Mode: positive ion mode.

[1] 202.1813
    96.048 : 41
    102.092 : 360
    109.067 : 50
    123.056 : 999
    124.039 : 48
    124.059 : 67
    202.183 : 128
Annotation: Best ion formula, uncertain: C11H24NO2+. Some main peaks are unassigned, so the spectrum may be mixed. tR 0.3 min.

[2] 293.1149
    68.998 : 90 C3HO2+
    101.028 : 59
    111.080 : 55
    123.057 : 999 C6H7N2O+
    123.083 : 78 C8H11O+
    124.038 : 49
    124.060 : 56
    125.061 : 201 C7H9O2+
    129.018 : 243 C5H5O4+
    129.053 : 44
    139.040 : 211 C7H7O3+
    141.057 : 287 C7H9O3+
    153.054 : 158
    159.117 : 54 C12H15+
    209.091 : 91
    219.102 : 49 C13H15O3+ loss of CH2N2O2
    237.119 : 73
    261.088 : 49 C13H13N2O4+ loss of CH4O
    275.132 : 41
    291.160 : 45
    293.114 : 452 C14H17N2O5+ (precursor)
Annotation: Best ion formula, uncertain: C14H17N2O5+. tR 0.3 min.

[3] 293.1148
    68.999 : 80 C3HO2+
    97.066 : 84 C6H9O+
    101.024 : 54 C4H5O3+
    106.030 : 53 C6H4NO+
    113.061 : 52 C6H9O2+
    123.056 : 955 C6H7N2O+
    124.060 : 46
    125.061 : 376 C7H9O2+
    129.020 : 135 C5H5O4+
    139.040 : 295 C7H7O3+
    141.056 : 394 C7H9O3+
    142.059 : 46
    153.056 : 212 C8H9O3+
    171.066 : 45 C8H11O4+
    209.093 : 138
    293.115 : 999 C14H17N2O5+ (precursor)
Annotation: Best ion formula, uncertain: C14H17N2O5+. tR 0.3 min.

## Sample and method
Species: Byssochlamys verrucosa
Acquired on: impact HD
Preparation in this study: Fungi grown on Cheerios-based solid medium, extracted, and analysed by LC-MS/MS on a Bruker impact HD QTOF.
Study design: Diverse fungal isolates were grown on a Cheerios-based medium and their extracts profiled by LC-MS/MS for GNPS molecular networking. Runs include fungal samples, medium controls, blanks and pooled QC.
This injection: medium: Cheerios-based medium; material: fungal culture extract
Dataset: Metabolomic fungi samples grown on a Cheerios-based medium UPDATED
Keywords: Metabolomic, fungi, Microbes, Cheerios
